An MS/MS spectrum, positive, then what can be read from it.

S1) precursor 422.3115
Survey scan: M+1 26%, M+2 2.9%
strong at m/z 81.0699 [C6H9+]; 95.0855 [C7H11+]; 257.1750.
medium at m/z 85.0649 [C5H9O+]; 93.0698 [C7H9+]; 98.0729; 135.1168 [C10H15+]; 147.1172 [C11H15+]; 153.1272 [C10H17O+]; 243.1596.
weak at m/z 71.0495 [C4H7O+]; 83.0857 [C6H11+]; 107.0854 [C8H11+]; 123.1174 [C9H15+]; 165.1276 [C11H17O+]; 183.1401; 196.2218; 219.0829.
Annotation: Tentative composition C21H44NO7+. This ion alone may not settle the call. Estimated probability 0.74. RT = 1.7 min Energy setting: 30.

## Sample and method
Organism: Arabidopsis thaliana
MS platform: Thermo Q Exactive HF hybrid Orbitrap
Sample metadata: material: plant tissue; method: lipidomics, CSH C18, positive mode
Project: Arabidopsis Nit1 knockout metabolomics
Accession: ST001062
